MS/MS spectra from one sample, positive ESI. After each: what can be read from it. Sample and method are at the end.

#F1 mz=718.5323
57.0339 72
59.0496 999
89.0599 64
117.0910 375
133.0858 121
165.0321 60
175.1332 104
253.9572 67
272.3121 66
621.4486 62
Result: C35H76NO13+; most likely C35H72O13 as [M+NH4]+. No structure assigned. Estimated probability 0.74. Retention 271 s.
Annotated peaks: 175.1332 C9H19O3+ | 133.0858 C6H13O3+ | 117.0910 C6H13O2+ | 89.0599 C4H9O2+ | 59.0496 C3H7O+ | 57.0339 C3H5O+
Chance of each structure for C35H72O13 [M+NH4]+: 0.11 CC(O)COC(C)COC(C)COC(C)COC(C)COC(C)COC(C)COC(C)COC(C)COC(C)COC(C)COCCO (in silico) | 0.09 CC(CO)OCC(C)OCC(C)OCC(C)OCC(C)OCC(C)OCC(C)OCC(C)OCC(C)OCC(C)OCC(C)OCCO (in silico) | 0.80 none of these

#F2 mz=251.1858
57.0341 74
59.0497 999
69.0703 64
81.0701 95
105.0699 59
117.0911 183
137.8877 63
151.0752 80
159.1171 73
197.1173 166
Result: Tentatively Tetrapropylene glycol, CC(O)COC(C)COC(C)COC(C)CO or a related isomer (C12H26O5, [M+H]+). Estimated probability 0.51. Retention 80 s.
Annotated peaks: 117.0911 C6H13O2+ | 105.0699 C8H9+ | 81.0701 C6H9+ | 69.0703 C5H9+ | 59.0497 C3H7O+ | 57.0341 C3H5O+
Chance of each structure for C12H26O5 [M+H]+: 0.28 Tetrapropylene glycol, CC(O)COC(C)COC(C)COC(C)CO | 0.05 CC(O)COCC(C)OC(C)COCC(C)O | 0.04 1-[2-[2-(2-hydroxypropoxy)propoxy]propoxy]propan-2-ol, CC(O)COCC(C)OCC(C)OCC(C)O | 0.04 CC(O)COC(C)COCC(C)OCC(C)O | 0.59 none of these

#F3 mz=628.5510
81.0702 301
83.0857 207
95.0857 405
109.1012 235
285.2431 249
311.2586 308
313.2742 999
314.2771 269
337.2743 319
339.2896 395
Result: C37H74NO6+; most likely C37H70O6 as [M+NH4]+. No structure assigned. Estimated probability 0.75. Retention 392 s.
Annotated peaks: 339.2896 C21H39O3+ | 337.2743 C21H37O3+ | 313.2742 C19H37O3+ | 311.2586 C19H35O3+ | 285.2431 C17H33O3+ | 109.1012 C8H13+ | 95.0857 C7H11+ | 83.0857 C6H11+ | 81.0702 C6H9+

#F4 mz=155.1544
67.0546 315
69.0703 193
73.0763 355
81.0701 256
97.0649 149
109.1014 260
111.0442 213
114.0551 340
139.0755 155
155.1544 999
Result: Tentative composition C9H19N2+. Retention 53 s.

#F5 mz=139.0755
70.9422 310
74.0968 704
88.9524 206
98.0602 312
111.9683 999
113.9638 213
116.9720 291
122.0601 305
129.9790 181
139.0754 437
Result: C8H11O2+; most likely C8H10O2 as [M+H]+. No structure assigned. Some main peaks are unassigned, so the spectrum may be mixed. Retention 136 s.

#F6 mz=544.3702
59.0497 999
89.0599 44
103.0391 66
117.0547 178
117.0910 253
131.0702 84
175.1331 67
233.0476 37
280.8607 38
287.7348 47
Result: Tentative composition C25H54NO11+. Estimated probability 0.66. Retention 219 s.
Annotated peaks: 175.1331 C9H19O3+ | 131.0702 C6H11O3+ | 117.0910 C6H13O2+ | 117.0547 C5H9O3+ | 103.0391 C4H7O3+ | 89.0599 C4H9O2+ | 59.0497 C3H7O+

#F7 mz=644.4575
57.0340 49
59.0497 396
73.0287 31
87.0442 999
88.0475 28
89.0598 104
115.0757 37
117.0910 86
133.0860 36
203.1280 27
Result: C31H66NO12+; most likely C31H62O12 as [M+NH4]+. No structure assigned. Estimated probability 0.86. Retention 294 s.
Annotated peaks: 117.0910 C6H13O2+ | 89.0598 C4H9O2+ | 87.0442 C4H7O2+ | 59.0497 C3H7O+ | 57.0340 C3H5O+

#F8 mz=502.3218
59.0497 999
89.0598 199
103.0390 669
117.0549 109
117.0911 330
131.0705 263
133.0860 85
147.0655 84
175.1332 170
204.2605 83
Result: C22H48NO11+; most likely C22H44O11 as [M+NH4]+. No structure assigned. Class: Carboxylic acids and derivatives. Estimated probability 0.90. Retention 176 s.
Annotated peaks: 175.1332 C9H19O3+ | 147.0655 C6H11O4+ | 133.0860 C6H13O3+ | 131.0705 C6H11O3+ | 117.0911 C6H13O2+ | 117.0549 C5H9O3+ | 103.0390 C4H7O3+ | 89.0598 C4H9O2+ | 59.0497 C3H7O+
Chance of each structure for C22H44O11 [M+NH4]+: 0.17 CC(C)(C)OC(=O)COCCOCCOCCOCCOCCOCCOCCOCCO | 0.04 COCCOCCOCCOCCOCCOCCOCCOCCOCC(=O)OC(C)C (in silico) | 0.79 none of these

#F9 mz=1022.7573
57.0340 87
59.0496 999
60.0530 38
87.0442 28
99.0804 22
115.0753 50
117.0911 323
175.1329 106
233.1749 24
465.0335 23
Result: Tentatively CC(O)COC(C)COC(C)COC(C)COC(C)COC(C)COC(C)COC(C)COC(C)COC(C)COC(C)COC(C)COC(C)COC(C)COC(C)COC(C)COC(C)CO (C51H104O18, [M+NH4]+). Estimated probability 0.67. Retention 351 s.
Annotated peaks: 175.1329 C9H19O3+ | 117.0911 C6H13O2+ | 115.0753 C6H11O2+ | 59.0496 C3H7O+ | 57.0340 C3H5O+
Chance of each structure for C51H104O18 [M+NH4]+: 0.67 CC(O)COC(C)COC(C)COC(C)COC(C)COC(C)COC(C)COC(C)COC(C)COC(C)COC(C)COC(C)COC(C)COC(C)COC(C)COC(C)COC(C)CO | 0.33 none of these

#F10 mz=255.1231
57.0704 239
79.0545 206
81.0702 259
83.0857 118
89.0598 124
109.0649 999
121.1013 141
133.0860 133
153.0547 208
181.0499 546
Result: C13H19O5+; most likely C13H18O5 as [M+H]+. No structure assigned. Estimated probability 0.77. Retention 381 s.
Annotated peaks: 181.0499 C9H9O4+ (C4H10O lost) | 153.0547 C8H9O3+ | 133.0860 C6H13O3+ | 121.1013 C9H13+ | 109.0649 C7H9O+ | 89.0598 C4H9O2+ | 83.0857 C6H11+ | 81.0702 C6H9+ | 79.0545 C6H7+ | 57.0704 C4H9+

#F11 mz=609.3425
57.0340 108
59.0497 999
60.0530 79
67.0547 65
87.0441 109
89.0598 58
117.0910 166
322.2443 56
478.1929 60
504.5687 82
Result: Tentatively Cc1cc(CCC(=O)OCCOCCOCCOC(=O)CCc2cc(C)c(O)c(C(C)(C)C)c2)cc(C(C)(C)C)c1O or a related isomer (C34H50O8, [M+Na]+). Another ion of the same compound would help confirm this. Estimated probability 0.55. Retention 391 s.
Annotated peaks: 117.0910 C6H13O2+ | 87.0441 C4H7O2+ | 67.0547 C5H7+ | 59.0497 C3H7O+ | 57.0340 C3H5O+

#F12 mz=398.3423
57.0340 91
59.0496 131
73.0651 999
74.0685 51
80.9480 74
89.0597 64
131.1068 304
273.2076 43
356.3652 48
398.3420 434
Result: Low-mass fragments fit 131.1068 C7H15O2+, 89.0597 C4H9O2+, 73.0651 C4H9O+, 59.0496 C3H7O+, 57.0340 C3H5O+. Retention 224 s.

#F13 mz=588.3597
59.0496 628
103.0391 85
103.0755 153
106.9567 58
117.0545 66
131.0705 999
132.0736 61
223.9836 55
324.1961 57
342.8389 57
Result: Tentative composition C26H54NO13+. Estimated probability 0.55. Retention 213 s.
Annotated peaks: 131.0705 C6H11O3+ | 117.0545 C5H9O3+ | 103.0755 C5H11O2+ | 103.0391 C4H7O3+ | 59.0496 C3H7O+

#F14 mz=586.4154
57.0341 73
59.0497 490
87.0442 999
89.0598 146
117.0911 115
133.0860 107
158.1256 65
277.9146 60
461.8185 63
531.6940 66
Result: Tentative composition C28H60NO11+. Estimated probability 0.77. Retention 280 s.
Annotated peaks: 133.0860 C6H13O3+ | 117.0911 C6H13O2+ | 89.0598 C4H9O2+ | 87.0442 C4H7O2+ | 59.0497 C3H7O+ | 57.0341 C3H5O+

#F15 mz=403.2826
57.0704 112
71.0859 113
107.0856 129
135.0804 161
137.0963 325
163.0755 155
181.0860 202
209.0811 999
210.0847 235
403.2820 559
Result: Low-mass fragments fit 137.0963 C9H13O+, 135.0804 C9H11O+, 107.0856 C8H11+, 71.0859 C5H11+. Retention 377 s.

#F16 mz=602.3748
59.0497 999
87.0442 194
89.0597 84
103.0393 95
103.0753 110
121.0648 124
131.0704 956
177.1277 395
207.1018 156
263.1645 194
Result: C27H56NO13+; most likely C27H52O13 as [M+NH4]+. No structure assigned. Class: Carboxylic acids and derivatives. A better scan would help confirm this. Estimated probability 0.91. Retention 225 s.
Annotated peaks: 263.1645 C16H23O3+ | 207.1018 C12H15O3+ | 177.1277 C12H17O+ | 131.0704 C6H11O3+ | 121.0648 C8H9O+ | 103.0753 C5H11O2+ | 103.0393 C4H7O3+ | 89.0597 C4H9O2+ | 87.0442 C4H7O2+ | 59.0497 C3H7O+
Chance of each structure for C27H52O13 [M+NH4]+: 0.14 CC(C)(C)OC(=O)CCOCCOCCOCCOCCOCCOCCOCCOCCOCCOCC=O | 0.07 COC(=O)CCOCCOCCOCCOCCOCCOCCOCCOCCOCCC(=O)OC(C)(C)C | 0.06 CCOC(=O)COCCOCCOCCOCCOCCOCCOCCOCCOCCC(=O)OC(C)(C)C (in silico) | 0.05 CCOC(=O)CCOCCOCCOCCOCCOCCOCCOCCOCCOCC(=O)OC(C)(C)C | 0.68 none of these

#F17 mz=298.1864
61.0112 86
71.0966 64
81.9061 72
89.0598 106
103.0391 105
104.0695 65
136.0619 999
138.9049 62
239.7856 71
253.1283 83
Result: Low-mass fragments fit 136.0619 C5H6N5+, 89.0598 C4H9O2+. Retention 52 s.

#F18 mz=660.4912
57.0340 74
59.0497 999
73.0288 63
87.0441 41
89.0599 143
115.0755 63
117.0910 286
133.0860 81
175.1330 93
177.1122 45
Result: C32H70NO12+; most likely C32H66O12 as [M+NH4]+. No structure assigned. Estimated probability 0.84. Retention 257 s.
Annotated peaks: 177.1122 C8H17O4+ | 175.1330 C9H19O3+ | 133.0860 C6H13O3+ | 117.0910 C6H13O2+ | 115.0755 C6H11O2+ | 89.0599 C4H9O2+ | 87.0441 C4H7O2+ | 73.0288 C3H5O2+ | 59.0497 C3H7O+ | 57.0340 C3H5O+
Chance of each structure for C32H66O12 [M+NH4]+: 0.09 CCOCC(O)COC(C)COC(C)COC(C)COC(C)COC(C)COC(C)COC(C)COC(C)COC(C)CO | 0.04 CC(CO)OCC(C)OCC(C)OCC(C)OCC(C)OCC(C)OCC(C)OCC(C)OCC(C)OCC(C)OCCO (in silico) | 0.87 none of these

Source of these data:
Organism or sample type: Homo sapiens
MS platform: Q Exactive
Run details: material: human milk
MassIVE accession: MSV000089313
